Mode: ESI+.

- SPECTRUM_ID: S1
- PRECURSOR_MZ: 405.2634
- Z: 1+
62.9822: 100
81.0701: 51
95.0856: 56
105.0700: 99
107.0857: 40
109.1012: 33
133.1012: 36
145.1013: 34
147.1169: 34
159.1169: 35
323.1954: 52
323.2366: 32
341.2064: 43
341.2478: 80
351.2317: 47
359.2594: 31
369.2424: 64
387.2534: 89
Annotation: Likely formula C24H36O5 ([M+H]+, ion C24H37O5+). Likely class: Steroids and steroid derivatives. Elutes at 4.2 min.
Ranked candidates for C24H36O5 [M+H]+: 6,7-diketolithocholic acid, CC(CCC(=O)O)C1CCC2C3C(=O)C(=O)C4CC(O)CCC4(C)C3CCC12C 0.05 | CC(CCC(=O)O)C1CCC2C3CCC4CC(O)C(=O)C(=O)C4(C)C3CCC12C 0.04 | 2beta,3beta-Dihydroxy-6-oxo-5alpha-chol-7-en-24-oic acid, CC(CCC(=O)O)C1CCC2C3=CC(=O)C4CC(O)C(O)CC4(C)C3CCC21C 0.04 | something else 0.87
Peak assignments: 387.2534 = C24H35O4+ loss of H2O | 369.2424 = C24H33O3+ loss of 2 H2O | 359.2594 = C23H35O3+ loss of CH2O2 | 351.2317 = C24H31O2+ loss of 3 H2O | 341.2478 = C23H33O2+ loss of CH2O2 + H2O | 323.2366 = C23H31O+ loss of CH6O4 | 159.1169 = C12H15+ | 147.1169 = C11H15+ | 145.1013 = C11H13+ | 133.1012 = C10H13+ | 109.1012 = C8H13+ | 107.0857 = C8H11+ | 105.0700 = C8H9+ | 95.0856 = C7H11+ | 81.0701 = C6H9+

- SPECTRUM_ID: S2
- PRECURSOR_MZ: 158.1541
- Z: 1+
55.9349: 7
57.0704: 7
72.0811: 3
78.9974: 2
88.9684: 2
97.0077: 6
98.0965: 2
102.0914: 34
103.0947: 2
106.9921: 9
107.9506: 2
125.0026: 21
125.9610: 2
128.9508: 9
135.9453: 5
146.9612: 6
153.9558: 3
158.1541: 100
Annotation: Likely formula C9H19NO ([M+H]+, ion C9H20NO+). Elutes at 4.0 min.

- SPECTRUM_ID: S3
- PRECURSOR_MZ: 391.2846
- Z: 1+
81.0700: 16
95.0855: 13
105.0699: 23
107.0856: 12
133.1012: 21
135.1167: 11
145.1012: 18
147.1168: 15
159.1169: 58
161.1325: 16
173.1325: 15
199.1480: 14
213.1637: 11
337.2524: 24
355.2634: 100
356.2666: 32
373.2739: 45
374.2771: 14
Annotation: Likely cholic acid, CC(CCC(=O)O)C1CCC2C3C(O)CC4CC(O)CCC4(C)C3CC(O)C12C or a close isomer (C24H40O5, [M+H-H2O]+). Likely class: Steroids and steroid derivatives. Elutes at 4.0 min.
Ranked candidates: cholic acid, CC(CCC(=O)O)C1CCC2C3C(O)CC4CC(O)CCC4(C)C3CC(O)C12C as [M+H-H2O]+ 0.35 | CC(CCC(=O)O)C1CCC2C3CCC4CC(O)CCC4(C)C34OC4CC12C as [M+H]+ 0.04 | 3beta-Hydroxy-11-oxo-5beta-cholan-24-oic Acid, CC(CCC(=O)O)C1CCC2C3CCC4CC(O)CCC4(C)C3C(=O)CC12C as [M+H]+ 0.04 | CC(CCC(=O)O)C1CCC2C3C(O)CC4CC(O)CCC4(C)C3C(O)CC12C as [M+H-H2O]+ 0.04 | 3alpha,12alpha,15alpha-Trihydroxy-5beta-cholan-24-oic Acid, CC(CCC(=O)O)C1CC(O)C2C3CCC4CC(O)CCC4(C)C3CC(O)C12C as [M+H-H2O]+ 0.04 | something else 0.49
Peak assignments: 373.2739 = C24H37O3+ loss of H2O | 355.2634 = C24H35O2+ loss of 2 H2O | 337.2524 = C24H33O+ loss of 3 H2O | 213.1637 = C16H21+ loss of C8H18O4 | 199.1480 = C15H19+ loss of C9H20O4 | 173.1325 = C13H17+ | 161.1325 = C12H17+ | 159.1169 = C12H15+ | 147.1168 = C11H15+ | 145.1012 = C11H13+ | 135.1167 = C10H15+ | 133.1012 = C10H13+ | 107.0856 = C8H11+ | 105.0699 = C8H9+ | 95.0855 = C7H11+ | 81.0700 = C6H9+

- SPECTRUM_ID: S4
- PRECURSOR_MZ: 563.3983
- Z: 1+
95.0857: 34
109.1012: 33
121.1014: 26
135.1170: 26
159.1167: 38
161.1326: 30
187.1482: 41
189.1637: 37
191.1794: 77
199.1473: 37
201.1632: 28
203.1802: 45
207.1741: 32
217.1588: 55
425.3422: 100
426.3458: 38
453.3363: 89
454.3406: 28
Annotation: Likely formula C33H54O7 ([M+H]+, ion C33H55O7+). This scan alone may not settle the call. Elutes at 4.1 min.
Peak assignments: 453.3363 = C30H45O3+ loss of C3H10O4 | 425.3422 = C29H45O2+ loss of C4H10O5 | 217.1588 = C15H21O+ | 207.1741 = C14H23O+ | 203.1802 = C15H23+ | 201.1632 = C15H21+ | 199.1473 = C15H19+ | 191.1794 = C14H23+ | 189.1637 = C14H21+ | 187.1482 = C14H19+ | 161.1326 = C12H17+ | 159.1167 = C12H15+ | 135.1170 = C10H15+ | 121.1014 = C9H13+ | 109.1012 = C8H13+ | 95.0857 = C7H11+

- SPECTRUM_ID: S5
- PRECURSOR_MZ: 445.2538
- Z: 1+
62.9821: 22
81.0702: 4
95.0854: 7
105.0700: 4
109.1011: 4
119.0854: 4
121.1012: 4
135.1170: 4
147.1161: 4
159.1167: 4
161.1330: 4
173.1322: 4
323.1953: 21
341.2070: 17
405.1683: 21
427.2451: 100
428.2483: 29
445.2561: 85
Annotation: Tentative composition C24H38NaO6+. Another ion of the same compound would help confirm this. Elutes at 4.2 min.
Peak assignments: 445.2561 = precursor | 427.2451 = C24H36NaO5+ loss of H2O | 341.2070 = C20H30NaO3+ loss of C4H8O3 | 173.1322 = C13H17+ | 161.1330 = C12H17+ | 159.1167 = C12H15+ | 147.1161 = C11H15+ | 135.1170 = C10H15+ | 121.1012 = C9H13+ | 95.0854 = C7H11+ | 81.0702 = C6H9+

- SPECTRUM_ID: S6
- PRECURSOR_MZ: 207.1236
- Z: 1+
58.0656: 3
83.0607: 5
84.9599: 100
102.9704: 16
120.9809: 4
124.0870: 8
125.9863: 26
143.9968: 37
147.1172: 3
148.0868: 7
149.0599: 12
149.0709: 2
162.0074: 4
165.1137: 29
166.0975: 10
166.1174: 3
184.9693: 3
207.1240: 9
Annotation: Tentative composition C10H15N4O+. This spectrum alone may not be enough to confirm it. Some main peaks are unassigned, so the spectrum may be mixed. Elutes at 4.0 min.

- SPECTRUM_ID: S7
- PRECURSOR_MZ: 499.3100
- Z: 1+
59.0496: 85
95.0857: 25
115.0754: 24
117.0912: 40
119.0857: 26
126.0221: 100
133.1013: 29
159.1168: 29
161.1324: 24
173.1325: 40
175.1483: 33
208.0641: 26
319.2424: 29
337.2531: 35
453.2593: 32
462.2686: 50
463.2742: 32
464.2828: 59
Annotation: Fragments with one fitting formula: 173.1325 C13H17+, 161.1324 C12H17+, 159.1168 C12H15+, 133.1013 C10H13+, 119.0857 C9H11+, 95.0857 C7H11+, 59.0496 C3H7O+. Elutes at 4.1 min.

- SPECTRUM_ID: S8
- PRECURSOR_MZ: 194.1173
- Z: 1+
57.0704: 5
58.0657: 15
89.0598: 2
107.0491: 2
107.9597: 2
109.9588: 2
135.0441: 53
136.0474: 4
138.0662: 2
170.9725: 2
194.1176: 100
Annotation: Likely formula C11H16NO2 ([M]+, ion C11H16NO2+). Elutes at 4.1 min.
Ranked candidates for C11H16NO2 [M]+: (4-carboxyphenyl)methyl-trimethylazanium, C[N+](C)(C)Cc1ccc(C(=O)O)cc1 0.56 | (3-carboxyphenyl)methyl-trimethylazanium, C[N+](C)(C)Cc1cccc(C(=O)O)c1 0.06 | something else 0.38
Peak assignments: 194.1176 = precursor | 135.0441 = C8H7O2+ loss of C3H9N | 107.0491 = C7H7O+ loss of C4H9NO | 58.0657 = C3H8N+ loss of C8H8O2 | 57.0704 = C4H9+ loss of C7H7NO2

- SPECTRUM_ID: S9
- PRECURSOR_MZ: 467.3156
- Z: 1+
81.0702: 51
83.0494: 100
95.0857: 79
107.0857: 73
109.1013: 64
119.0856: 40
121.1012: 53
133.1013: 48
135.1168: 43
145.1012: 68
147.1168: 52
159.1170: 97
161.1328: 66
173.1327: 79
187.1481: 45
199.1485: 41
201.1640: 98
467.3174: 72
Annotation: Ion formula C30H43O4+; adduct and structure open. This scan alone may not settle the call. Elutes at 4.1 min.
Peak assignments: 467.3174 = precursor | 201.1640 = C15H21+ | 199.1485 = C15H19+ | 187.1481 = C14H19+ | 173.1327 = C13H17+ | 161.1328 = C12H17+ | 159.1170 = C12H15+ | 147.1168 = C11H15+ | 145.1012 = C11H13+ | 135.1168 = C10H15+ | 133.1013 = C10H13+ | 121.1012 = C9H13+ | 119.0856 = C9H11+ | 109.1013 = C8H13+ | 107.0857 = C8H11+ | 95.0857 = C7H11+ | 83.0494 = C5H7O+ | 81.0702 = C6H9+

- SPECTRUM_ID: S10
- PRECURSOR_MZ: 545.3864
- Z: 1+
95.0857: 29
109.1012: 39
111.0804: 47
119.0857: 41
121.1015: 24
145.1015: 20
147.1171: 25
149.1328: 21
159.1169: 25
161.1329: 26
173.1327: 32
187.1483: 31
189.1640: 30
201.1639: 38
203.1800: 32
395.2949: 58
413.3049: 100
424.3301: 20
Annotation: Tentative composition C33H53O6+. Another ion of the same compound would help confirm this. Elutes at 4.2 min.
Peak assignments: 413.3049 = C27H41O3+ loss of C6H12O3 | 395.2949 = C27H39O2+ loss of C6H14O4 | 203.1800 = C15H23+ | 201.1639 = C15H21+ | 189.1640 = C14H21+ | 187.1483 = C14H19+ | 173.1327 = C13H17+ | 161.1329 = C12H17+ | 159.1169 = C12H15+ | 149.1328 = C11H17+ | 147.1171 = C11H15+ | 145.1015 = C11H13+ | 121.1015 = C9H13+ | 119.0857 = C9H11+ | 111.0804 = C7H11O+ | 109.1012 = C8H13+ | 95.0857 = C7H11+

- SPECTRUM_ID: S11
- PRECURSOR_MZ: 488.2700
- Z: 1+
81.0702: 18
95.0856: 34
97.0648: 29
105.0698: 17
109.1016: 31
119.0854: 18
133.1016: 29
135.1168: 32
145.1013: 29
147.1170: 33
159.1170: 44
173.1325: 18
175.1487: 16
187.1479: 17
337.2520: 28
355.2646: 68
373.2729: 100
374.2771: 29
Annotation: Fragments with one fitting formula: 173.1325 C13H17+, 159.1170 C12H15+, 147.1170 C11H15+, 145.1013 C11H13+, 135.1168 C10H15+, 133.1016 C10H13+, 119.0854 C9H11+, 109.1016 C8H13+, 105.0698 C8H9+, 95.0856 C7H11+, 81.0702 C6H9+. Elutes at 4.1 min.

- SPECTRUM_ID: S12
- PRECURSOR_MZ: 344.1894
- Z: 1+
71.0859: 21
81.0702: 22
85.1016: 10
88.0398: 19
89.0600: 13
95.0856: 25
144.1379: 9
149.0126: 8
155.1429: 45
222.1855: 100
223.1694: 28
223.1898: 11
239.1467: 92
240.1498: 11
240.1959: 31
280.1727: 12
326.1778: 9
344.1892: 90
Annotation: Likely formula C17H29NO4S ([M+H]+, ion C17H30NO4S+). Likely class: Carboxylic acids and derivatives. Elutes at 4.2 min.
Peak assignments: 344.1892 = precursor | 326.1778 = C17H28NO3S+ loss of H2O | 280.1727 = C16H26NOS+ loss of CH2O2 + H2O | 240.1959 = C14H26NO2+ loss of C3H4O2S | 239.1467 = C14H23OS+ loss of C3H7NO3 | 223.1694 = C14H23O2+ loss of C3H7NO2S | 222.1855 = C14H24NO+ loss of C3H6O3S | 155.1429 = C10H19O+ loss of C7H11NO3S | 144.1379 = C8H18NO+ | 95.0856 = C7H11+ | 88.0398 = C3H6NO2+ | 85.1016 = C6H13+ | 81.0702 = C6H9+ | 71.0859 = C5H11+

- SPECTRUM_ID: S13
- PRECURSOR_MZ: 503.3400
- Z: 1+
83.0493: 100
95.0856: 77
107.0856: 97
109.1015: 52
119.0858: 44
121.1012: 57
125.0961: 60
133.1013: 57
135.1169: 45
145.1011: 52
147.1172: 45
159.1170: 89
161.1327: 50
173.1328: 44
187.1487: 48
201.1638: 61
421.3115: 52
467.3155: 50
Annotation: Tentative composition C30H47O6+. This scan alone may not settle the call. Elutes at 4.1 min.
Peak assignments: 467.3155 = C30H43O4+ loss of 2 H2O | 421.3115 = C29H41O2+ loss of CH6O4 | 201.1638 = C15H21+ | 187.1487 = C14H19+ | 173.1328 = C13H17+ | 161.1327 = C12H17+ | 159.1170 = C12H15+ | 147.1172 = C11H15+ | 145.1011 = C11H13+ | 135.1169 = C10H15+ | 133.1013 = C10H13+ | 125.0961 = C8H13O+ | 121.1012 = C9H13+ | 119.0858 = C9H11+ | 109.1015 = C8H13+ | 107.0856 = C8H11+ | 95.0856 = C7H11+ | 83.0493 = C5H7O+

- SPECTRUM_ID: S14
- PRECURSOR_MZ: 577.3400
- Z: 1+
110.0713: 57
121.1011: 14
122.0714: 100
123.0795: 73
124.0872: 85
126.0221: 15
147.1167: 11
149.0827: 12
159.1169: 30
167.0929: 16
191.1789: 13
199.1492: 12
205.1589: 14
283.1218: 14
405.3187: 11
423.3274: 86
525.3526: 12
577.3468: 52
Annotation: Fragments with one fitting formula: 159.1169 C12H15+, 147.1167 C11H15+, 121.1011 C9H13+. Elutes at 4.2 min.

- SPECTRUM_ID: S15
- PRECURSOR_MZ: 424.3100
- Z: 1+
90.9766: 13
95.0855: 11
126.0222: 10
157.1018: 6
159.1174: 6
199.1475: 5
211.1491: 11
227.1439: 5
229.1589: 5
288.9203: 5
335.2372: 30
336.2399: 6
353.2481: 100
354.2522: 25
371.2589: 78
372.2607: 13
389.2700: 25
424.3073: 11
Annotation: Fragments with one fitting formula: 159.1174 C12H15+, 157.1018 C12H13+, 95.0855 C7H11+. Elutes at 4.0 min.

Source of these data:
Species: Mus musculus
Instrument: Q Exactive
Preparation in this study: Fecal samples extracted and analysed by C18 reversed-phase UHPLC on a Thermo Q Exactive, positive-mode LC-MS/MS.
Treatment: sleep disruption
Medium: high-fat diet
Time: day 4 of sleep disruption
Material: feces
Strain: C57BL/6N
Method: C18 RP UHPLC, Q Exactive, positive mode
Latitude and longitude as deposited: 42.06 N, 87.67 W
Dataset: ONR MouseStudy
Tags: Sleep Disruption
